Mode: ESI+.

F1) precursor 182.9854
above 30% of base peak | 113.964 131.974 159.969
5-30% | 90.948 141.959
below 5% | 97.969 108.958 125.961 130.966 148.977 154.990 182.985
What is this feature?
Reads as inorganic or metal-containing ion. Retention time: 0.5 min.

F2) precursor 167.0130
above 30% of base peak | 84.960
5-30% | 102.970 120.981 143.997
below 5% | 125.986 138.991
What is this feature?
Reads as inorganic or metal-containing ion. Retention time: 0.5 min.

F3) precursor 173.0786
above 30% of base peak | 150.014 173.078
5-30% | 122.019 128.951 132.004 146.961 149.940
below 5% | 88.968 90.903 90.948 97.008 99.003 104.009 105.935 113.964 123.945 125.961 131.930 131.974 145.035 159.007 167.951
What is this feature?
Ion formula probably C6H14NaO4+. This spectrum alone may not be enough to confirm it. Retention time: 0.7 min.

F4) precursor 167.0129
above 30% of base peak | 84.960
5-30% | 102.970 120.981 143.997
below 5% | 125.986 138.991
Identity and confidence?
Reads as inorganic or metal-containing ion. Retention time: 0.7 min.

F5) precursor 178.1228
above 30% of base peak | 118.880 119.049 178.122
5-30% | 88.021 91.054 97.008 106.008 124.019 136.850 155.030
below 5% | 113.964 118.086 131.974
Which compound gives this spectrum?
Ion formula probably C11H16NO+. Retention time: 0.8 min.

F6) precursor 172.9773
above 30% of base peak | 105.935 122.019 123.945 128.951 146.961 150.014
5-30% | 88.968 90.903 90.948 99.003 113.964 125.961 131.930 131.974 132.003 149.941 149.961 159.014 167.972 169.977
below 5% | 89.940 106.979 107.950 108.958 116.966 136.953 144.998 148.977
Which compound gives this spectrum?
Reads as inorganic or metal-containing ion. Retention time: 0.8 min.

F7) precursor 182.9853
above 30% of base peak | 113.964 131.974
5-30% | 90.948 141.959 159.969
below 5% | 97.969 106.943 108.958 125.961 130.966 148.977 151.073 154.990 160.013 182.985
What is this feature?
Reads as inorganic or metal-containing ion. Retention time: 0.9 min.

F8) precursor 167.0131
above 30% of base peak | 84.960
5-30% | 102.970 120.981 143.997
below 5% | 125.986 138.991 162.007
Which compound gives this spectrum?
Reads as inorganic or metal-containing ion. Retention time: 0.9 min.

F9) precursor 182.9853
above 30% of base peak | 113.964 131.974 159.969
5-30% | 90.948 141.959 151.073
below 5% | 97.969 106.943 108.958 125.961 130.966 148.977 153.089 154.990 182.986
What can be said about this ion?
Reads as inorganic or metal-containing ion. Retention time: 1.0 min.

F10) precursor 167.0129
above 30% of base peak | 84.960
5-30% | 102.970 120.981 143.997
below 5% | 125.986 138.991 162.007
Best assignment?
Reads as inorganic or metal-containing ion. Retention time: 1.0 min.

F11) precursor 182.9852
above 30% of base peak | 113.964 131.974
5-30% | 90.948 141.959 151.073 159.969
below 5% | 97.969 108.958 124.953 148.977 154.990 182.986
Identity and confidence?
Reads as inorganic or metal-containing ion. Retention time: 1.1 min.

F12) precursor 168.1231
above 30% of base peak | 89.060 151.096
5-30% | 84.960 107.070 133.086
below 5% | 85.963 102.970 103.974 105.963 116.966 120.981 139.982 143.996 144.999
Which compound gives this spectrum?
Likely Triethylene glycol, OCCOCCOCCO (C6H14O4, [M+NH4]+). Retention time: 1.1 min.
Annotated peaks: 89.060 C4H9O2+ from *CCOCCO; 107.070 C4H11O3+ from *OCCOCCO; 133.086 C6H13O3+; 151.096 C6H15O4+
Possible structures for C6H14O4 [M+NH4]+ (probability): Triethylene glycol, OCCOCCOCCO 0.81; other 0.19

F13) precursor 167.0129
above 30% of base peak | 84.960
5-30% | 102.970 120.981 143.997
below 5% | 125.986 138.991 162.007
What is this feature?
Reads as inorganic or metal-containing ion. Retention time: 1.1 min.

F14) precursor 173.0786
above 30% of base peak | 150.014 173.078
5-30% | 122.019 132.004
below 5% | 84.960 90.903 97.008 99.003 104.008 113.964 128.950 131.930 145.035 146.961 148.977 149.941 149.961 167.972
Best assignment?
Ion formula probably C6H14NaO4+. A better scan would help confirm this. Retention time: 1.1 min.

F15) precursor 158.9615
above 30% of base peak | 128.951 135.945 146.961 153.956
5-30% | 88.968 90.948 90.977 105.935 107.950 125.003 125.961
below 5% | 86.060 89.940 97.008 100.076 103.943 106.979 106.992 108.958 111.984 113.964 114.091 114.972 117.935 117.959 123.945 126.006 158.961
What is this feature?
Reads as inorganic or metal-containing ion. Retention time: 1.1 min.

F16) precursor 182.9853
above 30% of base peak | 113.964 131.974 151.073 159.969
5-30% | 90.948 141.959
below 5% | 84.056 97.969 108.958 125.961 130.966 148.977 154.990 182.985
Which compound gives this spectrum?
Reads as inorganic or metal-containing ion. Retention time: 1.2 min.

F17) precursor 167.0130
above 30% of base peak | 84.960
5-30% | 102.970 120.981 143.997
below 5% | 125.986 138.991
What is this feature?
Reads as inorganic or metal-containing ion. Retention time: 1.2 min.

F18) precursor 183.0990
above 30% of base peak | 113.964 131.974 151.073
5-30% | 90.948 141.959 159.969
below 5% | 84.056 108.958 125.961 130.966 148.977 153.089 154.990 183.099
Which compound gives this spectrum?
Ion formula probably C6H11N6O+. This spectrum alone may not be enough to confirm it. Some main peaks are unassigned, so the spectrum may be mixed. Retention time: 1.2 min.

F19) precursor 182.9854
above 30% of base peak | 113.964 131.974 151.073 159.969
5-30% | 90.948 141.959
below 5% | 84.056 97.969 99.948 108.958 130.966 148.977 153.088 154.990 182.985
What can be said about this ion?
Probably not a sample metabolite as such: iron adduct ion, FeC5H7N2O2+. Retention time: 1.2 min.

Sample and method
MS platform: Q Exactive
Study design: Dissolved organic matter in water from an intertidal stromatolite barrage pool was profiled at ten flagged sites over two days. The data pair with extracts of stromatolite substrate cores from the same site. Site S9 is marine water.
Run type: blank
Method: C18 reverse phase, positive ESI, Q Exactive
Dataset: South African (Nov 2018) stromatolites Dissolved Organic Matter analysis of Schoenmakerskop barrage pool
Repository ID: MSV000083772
